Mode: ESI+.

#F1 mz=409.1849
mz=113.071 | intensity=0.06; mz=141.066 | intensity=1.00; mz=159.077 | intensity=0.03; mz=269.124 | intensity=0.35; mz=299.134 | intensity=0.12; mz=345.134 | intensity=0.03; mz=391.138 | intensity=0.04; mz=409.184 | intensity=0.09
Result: Small ions: 141.066 C6H9N2O2+, 113.071 C5H9N2O+. Formula: undetermined. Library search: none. Retention time: 294 s.

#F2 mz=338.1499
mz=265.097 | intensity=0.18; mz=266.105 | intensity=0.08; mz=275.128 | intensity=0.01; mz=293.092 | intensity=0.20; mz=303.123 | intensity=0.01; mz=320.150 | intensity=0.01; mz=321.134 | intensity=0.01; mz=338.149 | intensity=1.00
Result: Tentatively Zolpidem carboxylic acid, Cc1ccc2nc(-c3ccc(C(=O)O)cc3)c(CC(=O)N(C)C)n2c1 (C19H19N3O3, [M+H]+). Retention time: 296 s.
Candidates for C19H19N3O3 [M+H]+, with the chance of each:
- Zolpidem carboxylic acid, Cc1ccc2nc(-c3ccc(C(=O)O)cc3)c(CC(=O)N(C)C)n2c1: 0.70
- Cc1ccc(-c2nc3ccc(C(=O)O)cn3c2CC(=O)N(C)C)cc1: 0.09
- not listed: 0.21
Assigned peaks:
- 338.149 C19H20N3O3+ precursor
- 293.092 C17H13N2O3+ (loss of C2H7N)
- 266.105 C16H14N2O2+•
- 265.097 C16H13N2O2+ (loss of C3H7NO)

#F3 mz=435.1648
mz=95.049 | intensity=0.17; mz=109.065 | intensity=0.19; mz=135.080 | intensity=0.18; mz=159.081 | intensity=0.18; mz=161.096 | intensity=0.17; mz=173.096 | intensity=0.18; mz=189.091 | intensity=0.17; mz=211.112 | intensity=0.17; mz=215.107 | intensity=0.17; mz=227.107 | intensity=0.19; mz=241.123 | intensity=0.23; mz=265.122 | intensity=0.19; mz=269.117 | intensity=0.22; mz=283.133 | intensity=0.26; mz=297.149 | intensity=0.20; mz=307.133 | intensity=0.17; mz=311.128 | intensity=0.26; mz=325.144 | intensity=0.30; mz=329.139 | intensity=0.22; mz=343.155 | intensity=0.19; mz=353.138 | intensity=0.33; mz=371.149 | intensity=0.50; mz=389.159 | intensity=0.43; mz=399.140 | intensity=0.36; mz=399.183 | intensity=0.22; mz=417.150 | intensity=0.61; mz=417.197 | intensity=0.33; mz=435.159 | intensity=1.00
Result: Losses from the precursor: CH2O2 to 389.159, CH2O2 + H2O to 371.149. Small ions: 135.080 C9H11O+, 109.065 C7H9O+, 95.049 C6H7O+. Formula: undetermined. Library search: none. Retention time: 297 s.

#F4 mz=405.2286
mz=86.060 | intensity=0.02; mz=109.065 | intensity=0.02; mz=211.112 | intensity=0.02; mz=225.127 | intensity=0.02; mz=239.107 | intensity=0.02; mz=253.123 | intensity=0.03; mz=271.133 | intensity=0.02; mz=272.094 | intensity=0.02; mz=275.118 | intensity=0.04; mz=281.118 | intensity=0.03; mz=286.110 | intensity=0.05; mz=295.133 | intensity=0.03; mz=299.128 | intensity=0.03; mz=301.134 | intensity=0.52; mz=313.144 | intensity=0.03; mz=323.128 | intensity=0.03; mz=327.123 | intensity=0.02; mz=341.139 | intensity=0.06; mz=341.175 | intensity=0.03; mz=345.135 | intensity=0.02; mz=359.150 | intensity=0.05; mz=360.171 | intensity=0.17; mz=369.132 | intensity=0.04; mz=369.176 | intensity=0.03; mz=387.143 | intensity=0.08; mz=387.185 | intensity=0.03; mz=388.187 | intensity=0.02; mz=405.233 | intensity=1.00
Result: Likely metal adduct ion. Retention time: 297 s.

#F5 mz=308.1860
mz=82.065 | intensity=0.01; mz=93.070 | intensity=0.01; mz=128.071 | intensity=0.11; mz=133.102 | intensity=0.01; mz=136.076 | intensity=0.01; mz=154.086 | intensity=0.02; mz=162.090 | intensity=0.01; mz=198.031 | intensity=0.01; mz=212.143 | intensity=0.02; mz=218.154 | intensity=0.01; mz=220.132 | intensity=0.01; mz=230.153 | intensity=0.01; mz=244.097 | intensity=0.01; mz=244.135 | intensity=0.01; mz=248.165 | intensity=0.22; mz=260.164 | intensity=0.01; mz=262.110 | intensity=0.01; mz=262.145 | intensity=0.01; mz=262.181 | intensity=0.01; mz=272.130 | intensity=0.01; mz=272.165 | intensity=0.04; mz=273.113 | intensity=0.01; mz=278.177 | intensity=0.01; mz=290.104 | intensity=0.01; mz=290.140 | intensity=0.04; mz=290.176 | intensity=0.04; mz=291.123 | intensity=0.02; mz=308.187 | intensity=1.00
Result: C17H26NO4+; most likely C17H25NO4 as [M+H]+. No structure assigned. Retention time: 299 s.
Assigned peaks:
- 308.187 C17H26NO4+ precursor
- 272.165 C17H22NO2+ (loss of 2 H2O)
- 262.181 C16H24NO2+ (loss of CH2O2)
- 262.145 C15H20NO3+ (loss of C2H6O)
- 248.165 C15H22NO2+ (loss of C2H4O2)
- 230.153 C15H20NO+ (loss of C2H6O3)
- 220.132 C13H18NO2+ (loss of C4H8O2)
- 218.154 C14H20NO+ (loss of C3H6O3)
- 212.143 C15H18N+ (loss of C2H8O4)
- 154.086 C8H12NO2+
- 133.102 C10H13+
- 128.071 C6H10NO2+

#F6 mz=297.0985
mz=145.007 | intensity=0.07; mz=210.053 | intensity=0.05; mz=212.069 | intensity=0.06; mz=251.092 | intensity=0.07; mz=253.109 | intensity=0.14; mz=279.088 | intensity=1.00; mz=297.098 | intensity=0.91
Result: Tentatively 4-Carboxynevirapine, O=C1Nc2c(C(=O)O)ccnc2N(C2CC2)c2ncccc21 (C15H12N4O3, [M+H]+). Retention time: 300 s.
Candidates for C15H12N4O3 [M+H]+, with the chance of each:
- 4-Carboxynevirapine, O=C1Nc2c(C(=O)O)ccnc2N(C2CC2)c2ncccc21: 0.57
- not listed: 0.43
Assigned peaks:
- 297.098 C15H13N4O3+ precursor
- 279.088 C15H11N4O2+ (loss of H2O)
- 253.109 C14H13N4O+ (loss of CO2)
- 251.092 C14H11N4O+ (loss of CH2O2)

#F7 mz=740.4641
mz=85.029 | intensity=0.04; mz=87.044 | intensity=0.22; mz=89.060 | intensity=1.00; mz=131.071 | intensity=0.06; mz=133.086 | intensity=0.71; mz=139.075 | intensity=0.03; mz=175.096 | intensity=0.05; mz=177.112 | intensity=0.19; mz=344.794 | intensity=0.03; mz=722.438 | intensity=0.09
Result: Likely HO-PEG16-OH, OCCOCCOCCOCCOCCOCCOCCOCCOCCOCCOCCOCCOCCOCCOCCOCCO (C32H66O17, [M+NH4]+). Likely class: Organooxygen compounds. Retention time: 301 s.
Candidates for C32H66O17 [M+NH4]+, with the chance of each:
- HO-PEG16-OH, OCCOCCOCCOCCOCCOCCOCCOCCOCCOCCOCCOCCOCCOCCOCCOCCO: 0.83
- not listed: 0.17
Assigned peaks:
- 177.112 C8H17O4+
- 175.096 C8H15O4+
- 133.086 C6H13O3+
- 131.071 C6H11O3+
- 89.060 C4H9O2+
- 87.044 C4H7O2+

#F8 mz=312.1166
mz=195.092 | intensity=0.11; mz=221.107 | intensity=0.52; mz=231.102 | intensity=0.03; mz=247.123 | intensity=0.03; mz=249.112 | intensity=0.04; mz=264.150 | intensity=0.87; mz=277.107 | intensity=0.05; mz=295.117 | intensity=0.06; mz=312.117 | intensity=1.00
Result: Likely 6-piperazin-1-ylbenzo[b][1,4]benzothiazepine 11-oxide, O=S1c2ccccc2N=C(N2CCNCC2)c2ccccc21 (C17H17N3OS, [M+H]+). Retention time: 302 s.
Candidates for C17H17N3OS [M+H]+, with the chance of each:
- 6-piperazin-1-ylbenzo[b][1,4]benzothiazepine 11-oxide, O=S1c2ccccc2N=C(N2CCNCC2)c2ccccc21: 0.72
- not listed: 0.28
Assigned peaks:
- 312.117 C17H18N3OS+ precursor
- 264.150 C17H18N3+ (loss of OS)
- 221.107 C15H13N2+ (loss of C2H5NOS)
- 195.092 C13H11N2+

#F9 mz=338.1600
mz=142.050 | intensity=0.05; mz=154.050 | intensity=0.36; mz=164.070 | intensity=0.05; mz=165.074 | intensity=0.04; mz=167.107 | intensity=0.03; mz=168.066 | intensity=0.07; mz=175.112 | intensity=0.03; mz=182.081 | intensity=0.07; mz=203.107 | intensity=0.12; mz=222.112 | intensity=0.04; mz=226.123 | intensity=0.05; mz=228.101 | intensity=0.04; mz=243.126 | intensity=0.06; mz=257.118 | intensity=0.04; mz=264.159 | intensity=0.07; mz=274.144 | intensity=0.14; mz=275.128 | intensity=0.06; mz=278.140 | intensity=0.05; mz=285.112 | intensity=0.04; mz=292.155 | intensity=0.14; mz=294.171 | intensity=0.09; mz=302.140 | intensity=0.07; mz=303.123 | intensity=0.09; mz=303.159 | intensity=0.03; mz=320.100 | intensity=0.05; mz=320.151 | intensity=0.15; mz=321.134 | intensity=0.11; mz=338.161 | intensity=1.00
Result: C17H24NO6+; most likely C17H23NO6 as [M+H]+. No structure assigned. Retention time: 302 s.
Assigned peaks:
- 338.161 C17H24NO6+ precursor
- 321.134 C17H21O6+ (loss of NH3)
- 303.123 C17H19O5+ (loss of H2O + NH3)
- 294.171 C16H24NO4+ (loss of CO2)
- 292.155 C16H22NO4+ (loss of CH2O2)
- 285.112 C17H17O4+ (loss of 2 H2O + NH3)
- 278.140 C15H20NO4+ (loss of C2H4O2)
- 275.128 C16H19O4+ (loss of CH5NO2)
- 274.144 C16H20NO3+ (loss of CH2O2 + H2O)
- 264.159 C15H22NO3+ (loss of C2H2O3)
- 257.118 C16H17O3+ (loss of CH7NO3)
- 243.126 C15H17NO2+•
- 228.101 C14H14NO2+
- 226.123 C15H16NO+
- 222.112 C12H16NO3+
- 203.107 C13H15O2+
- 182.081 C9H12NO3+
- 175.112 C12H15O+
- 168.066 C8H10NO3+
- 167.107 C10H15O2+
- 164.070 C9H10NO2+
- 154.050 C7H8NO3+
- 142.050 C6H8NO3+

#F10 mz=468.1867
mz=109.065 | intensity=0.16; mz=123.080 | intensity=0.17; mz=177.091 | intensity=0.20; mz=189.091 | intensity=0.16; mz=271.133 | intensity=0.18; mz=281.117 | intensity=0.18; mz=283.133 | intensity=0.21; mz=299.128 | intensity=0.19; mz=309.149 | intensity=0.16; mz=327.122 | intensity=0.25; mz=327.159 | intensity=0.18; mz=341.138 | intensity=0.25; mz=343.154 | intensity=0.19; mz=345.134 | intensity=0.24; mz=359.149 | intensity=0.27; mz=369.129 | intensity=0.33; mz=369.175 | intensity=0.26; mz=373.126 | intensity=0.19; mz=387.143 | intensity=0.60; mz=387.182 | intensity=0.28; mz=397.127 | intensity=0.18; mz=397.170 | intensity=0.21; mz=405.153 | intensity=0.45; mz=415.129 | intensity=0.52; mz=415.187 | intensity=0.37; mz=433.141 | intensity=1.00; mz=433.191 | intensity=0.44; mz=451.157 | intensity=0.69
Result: C22H30NO10+; most likely C22H26O10 as [M+NH4]+. No structure assigned. Retention time: 304 s.

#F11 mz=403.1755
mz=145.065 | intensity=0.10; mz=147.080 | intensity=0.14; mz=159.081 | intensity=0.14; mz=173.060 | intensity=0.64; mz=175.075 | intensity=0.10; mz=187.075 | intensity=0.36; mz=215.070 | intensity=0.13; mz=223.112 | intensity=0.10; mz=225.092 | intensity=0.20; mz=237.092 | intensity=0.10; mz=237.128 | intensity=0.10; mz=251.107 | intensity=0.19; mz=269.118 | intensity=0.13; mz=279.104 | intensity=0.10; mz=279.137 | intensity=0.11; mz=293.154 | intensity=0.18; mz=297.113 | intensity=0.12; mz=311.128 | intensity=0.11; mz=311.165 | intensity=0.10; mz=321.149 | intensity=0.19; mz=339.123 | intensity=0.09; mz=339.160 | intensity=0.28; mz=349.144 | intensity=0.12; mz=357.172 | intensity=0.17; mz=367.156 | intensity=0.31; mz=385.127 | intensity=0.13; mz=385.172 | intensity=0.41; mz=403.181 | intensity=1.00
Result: Losses from the precursor: 3 H2O to 349.144, CH2O2 + H2O to 339.160, C6H12O6 to 223.112. Formula: undetermined. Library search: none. Retention time: 306 s.

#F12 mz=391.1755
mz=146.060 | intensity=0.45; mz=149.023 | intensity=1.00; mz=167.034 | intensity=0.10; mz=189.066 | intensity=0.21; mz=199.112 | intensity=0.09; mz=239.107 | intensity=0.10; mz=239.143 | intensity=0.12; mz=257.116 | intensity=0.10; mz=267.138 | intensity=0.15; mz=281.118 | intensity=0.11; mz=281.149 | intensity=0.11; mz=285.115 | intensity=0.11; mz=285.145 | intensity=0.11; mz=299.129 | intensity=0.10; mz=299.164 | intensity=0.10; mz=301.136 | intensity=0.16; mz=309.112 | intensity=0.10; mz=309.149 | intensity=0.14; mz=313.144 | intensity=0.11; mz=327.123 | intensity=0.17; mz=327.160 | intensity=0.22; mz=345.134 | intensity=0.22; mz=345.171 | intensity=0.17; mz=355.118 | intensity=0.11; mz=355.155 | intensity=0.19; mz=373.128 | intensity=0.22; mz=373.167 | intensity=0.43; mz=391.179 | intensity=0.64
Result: Losses from the precursor: 2 H2O to 355.155, C2H6O to 345.134, CH2O2 + H2O to 327.160. Formula: undetermined. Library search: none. Retention time: 317 s.

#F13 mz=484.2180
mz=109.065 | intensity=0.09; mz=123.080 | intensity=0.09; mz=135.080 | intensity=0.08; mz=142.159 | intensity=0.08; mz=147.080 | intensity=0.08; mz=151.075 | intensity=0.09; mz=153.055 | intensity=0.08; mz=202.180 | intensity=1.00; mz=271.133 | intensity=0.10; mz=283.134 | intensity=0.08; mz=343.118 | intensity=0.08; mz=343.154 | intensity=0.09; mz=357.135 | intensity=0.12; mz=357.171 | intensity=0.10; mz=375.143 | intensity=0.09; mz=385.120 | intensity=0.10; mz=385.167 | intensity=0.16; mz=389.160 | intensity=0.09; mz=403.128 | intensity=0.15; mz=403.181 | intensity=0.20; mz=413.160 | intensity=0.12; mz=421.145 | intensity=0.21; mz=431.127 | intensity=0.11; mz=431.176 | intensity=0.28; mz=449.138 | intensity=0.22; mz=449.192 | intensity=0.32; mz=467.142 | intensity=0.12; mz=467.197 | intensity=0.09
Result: Ion formula probably C23H34NO10+. Retention time: 318 s.

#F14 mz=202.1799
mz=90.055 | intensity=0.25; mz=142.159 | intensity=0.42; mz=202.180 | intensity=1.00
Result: C11H24NO2+; most likely C11H23NO2 as [M+H]+. No structure assigned. Retention time: 319 s.
Assigned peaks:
- 202.180 C11H24NO2+ precursor
- 142.159 C9H20N+ (loss of C2H4O2)
- 90.055 C3H8NO2+

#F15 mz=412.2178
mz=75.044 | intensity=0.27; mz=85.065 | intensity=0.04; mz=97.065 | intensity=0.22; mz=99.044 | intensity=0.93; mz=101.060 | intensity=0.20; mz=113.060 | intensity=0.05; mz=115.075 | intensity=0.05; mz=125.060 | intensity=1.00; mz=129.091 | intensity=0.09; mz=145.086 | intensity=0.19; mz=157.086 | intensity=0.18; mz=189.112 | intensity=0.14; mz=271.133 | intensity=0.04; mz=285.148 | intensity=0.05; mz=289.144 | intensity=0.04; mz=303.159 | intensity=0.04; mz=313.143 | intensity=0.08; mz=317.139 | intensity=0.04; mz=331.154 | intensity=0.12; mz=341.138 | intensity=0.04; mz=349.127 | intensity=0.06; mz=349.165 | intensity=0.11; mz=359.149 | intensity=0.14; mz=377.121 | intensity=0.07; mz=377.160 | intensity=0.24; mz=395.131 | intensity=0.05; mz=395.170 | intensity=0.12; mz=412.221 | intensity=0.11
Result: Tentative formulas, best first: C17H34NO10+ 0.60. The first would be C17H30O10 as [M+NH4]+. Assuming C17H34NO10+: assigned ions: 189.112 C9H17O4+, 157.086 C8H13O3+, 145.086 C7H13O3+, 129.091 C7H13O2+, 125.060 C7H9O2+, 115.075 C6H11O2+, 113.060 C6H9O2+, 101.060 C5H9O2+, 99.044 C5H7O2+, 97.065 C6H9O+, 85.065 C5H9O+, 75.044 C3H7O2+. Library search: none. Retention time: 320 s.

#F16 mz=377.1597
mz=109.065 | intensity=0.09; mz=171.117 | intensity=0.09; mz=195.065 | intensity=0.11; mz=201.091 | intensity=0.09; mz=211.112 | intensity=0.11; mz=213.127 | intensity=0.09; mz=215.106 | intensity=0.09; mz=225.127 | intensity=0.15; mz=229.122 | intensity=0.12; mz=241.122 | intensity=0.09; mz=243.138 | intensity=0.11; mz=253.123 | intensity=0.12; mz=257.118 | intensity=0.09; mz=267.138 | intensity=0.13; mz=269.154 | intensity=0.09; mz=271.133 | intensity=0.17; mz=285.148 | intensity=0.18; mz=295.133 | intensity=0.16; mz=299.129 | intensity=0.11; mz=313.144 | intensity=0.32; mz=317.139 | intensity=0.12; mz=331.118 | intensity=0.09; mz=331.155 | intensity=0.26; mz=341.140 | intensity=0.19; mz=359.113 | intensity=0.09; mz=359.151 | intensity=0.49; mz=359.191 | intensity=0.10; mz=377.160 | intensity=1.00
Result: Ion formula C20H25O7+; adduct and structure open. Retention time: 321 s.
Assigned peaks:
- 377.160 C20H25O7+ precursor
- 341.140 C20H21O5+ (loss of 2 H2O)
- 331.155 C19H23O5+ (loss of CH2O2)
- 331.118 C18H19O6+ (loss of C2H6O)
- 317.139 C18H21O5+ (loss of C2H4O2)
- 313.144 C19H21O4+ (loss of CH2O2 + H2O)
- 295.133 C19H19O3+ (loss of CH6O4)
- 285.148 C18H21O3+ (loss of C2H4O4)
- 271.133 C17H19O3+
- 269.154 C18H21O2+
- 267.138 C18H19O2+
- 257.118 C16H17O3+
- 253.123 C17H17O2+
- 243.138 C16H19O2+
- 241.122 C16H17O2+
- 229.122 C15H17O2+
- 225.127 C16H17O+
- 215.106 C14H15O2+
- 213.127 C15H17O+
- 211.112 C15H15O+
- 201.091 C13H13O2+
- 195.065 C10H11O4+
- 171.117 C13H15+
- 109.065 C7H9O+

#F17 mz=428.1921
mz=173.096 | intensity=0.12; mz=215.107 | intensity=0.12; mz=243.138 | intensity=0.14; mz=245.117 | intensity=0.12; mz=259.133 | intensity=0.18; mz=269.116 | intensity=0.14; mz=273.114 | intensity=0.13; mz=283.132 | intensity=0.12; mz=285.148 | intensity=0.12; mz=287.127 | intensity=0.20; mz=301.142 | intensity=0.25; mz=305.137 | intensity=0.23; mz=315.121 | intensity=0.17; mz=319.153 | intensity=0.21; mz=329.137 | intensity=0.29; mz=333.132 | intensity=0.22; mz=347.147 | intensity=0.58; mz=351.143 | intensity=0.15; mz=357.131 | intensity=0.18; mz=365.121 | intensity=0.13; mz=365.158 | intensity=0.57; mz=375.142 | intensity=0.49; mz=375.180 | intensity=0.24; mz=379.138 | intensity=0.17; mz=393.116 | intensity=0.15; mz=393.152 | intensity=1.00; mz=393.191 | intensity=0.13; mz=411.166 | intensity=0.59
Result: C20H30NO9+; most likely C20H26O9 as [M+NH4]+. No structure assigned. Retention time: 323 s.

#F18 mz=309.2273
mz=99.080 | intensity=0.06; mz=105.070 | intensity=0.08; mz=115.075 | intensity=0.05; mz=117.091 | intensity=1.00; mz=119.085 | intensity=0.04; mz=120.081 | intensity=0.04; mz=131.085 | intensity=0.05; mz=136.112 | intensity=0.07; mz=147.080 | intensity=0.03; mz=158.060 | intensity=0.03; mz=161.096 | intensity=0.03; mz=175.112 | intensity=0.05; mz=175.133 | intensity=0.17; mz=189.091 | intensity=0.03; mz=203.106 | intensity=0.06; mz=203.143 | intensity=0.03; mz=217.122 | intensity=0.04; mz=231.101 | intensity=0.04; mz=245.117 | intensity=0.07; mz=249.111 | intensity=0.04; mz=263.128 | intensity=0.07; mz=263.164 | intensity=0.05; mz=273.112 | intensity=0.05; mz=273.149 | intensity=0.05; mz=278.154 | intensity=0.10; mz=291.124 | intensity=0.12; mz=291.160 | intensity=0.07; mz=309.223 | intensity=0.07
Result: [M+H]+ of C15H32O6; a weak lead is PPG (5), CC(O)COC(C)COC(C)COC(C)COC(C)CO or something close to it. Retention time: 324 s.
Candidates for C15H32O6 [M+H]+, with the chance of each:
- PPG (5), CC(O)COC(C)COC(C)COC(C)COC(C)CO: 0.31
- CC(O)COC(C)COCC(C)OCC(C)OCC(C)O: 0.14
- CCCOCC(O)COC(C)COC(C)COC(C)CO: 0.04
- not listed: 0.51
Assigned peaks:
- 175.133 C9H19O3+
- 131.085 C10H11+
- 117.091 C6H13O2+
- 115.075 C6H11O2+
- 105.070 C8H9+
- 99.080 C6H11O+

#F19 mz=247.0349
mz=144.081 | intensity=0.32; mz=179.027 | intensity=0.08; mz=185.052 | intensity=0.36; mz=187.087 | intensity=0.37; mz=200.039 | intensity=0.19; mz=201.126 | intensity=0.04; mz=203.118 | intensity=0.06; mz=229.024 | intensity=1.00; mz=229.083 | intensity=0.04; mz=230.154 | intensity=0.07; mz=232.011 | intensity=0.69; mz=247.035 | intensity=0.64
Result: Likely 6-(difluoromethoxy)-2-methylsulfinyl-1H-benzimidazole, CS(=O)c1nc2ccc(OC(F)F)cc2[nH]1 (C9H8F2N2O2S, [M+H]+). Retention time: 325 s.
Candidates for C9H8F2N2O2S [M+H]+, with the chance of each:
- 6-(difluoromethoxy)-2-methylsulfinyl-1H-benzimidazole, CS(=O)c1nc2ccc(OC(F)F)cc2[nH]1: 0.71
- not listed: 0.29
Assigned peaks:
- 247.035 C9H9F2N2O2S+ precursor
- 232.011 C8H6F2N2O2S+•
- 229.024 C9H7F2N2OS+ (loss of H2O)
- 200.039 C8H6F2N2O2+•
- 185.052 C8H7F2N2O+ (loss of CH2OS)
- 179.027 C8H7N2OS+ (loss of CH2F2O)

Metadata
Source given for the study: intertidal stromatolite eubacteria ensemble
Mass spectrometer: Q Exactive
Study design: Dissolved organic matter in water from an intertidal stromatolite barrage pool was profiled at ten flagged sites over two days. The data pair with extracts of stromatolite substrate cores from the same site. Site S9 is marine water.
This injection: method: C18 reverse phase, positive ESI, Q Exactive; site: S1; setting: stromatolite barrage pool; material: pool water (dissolved organic matter)
Data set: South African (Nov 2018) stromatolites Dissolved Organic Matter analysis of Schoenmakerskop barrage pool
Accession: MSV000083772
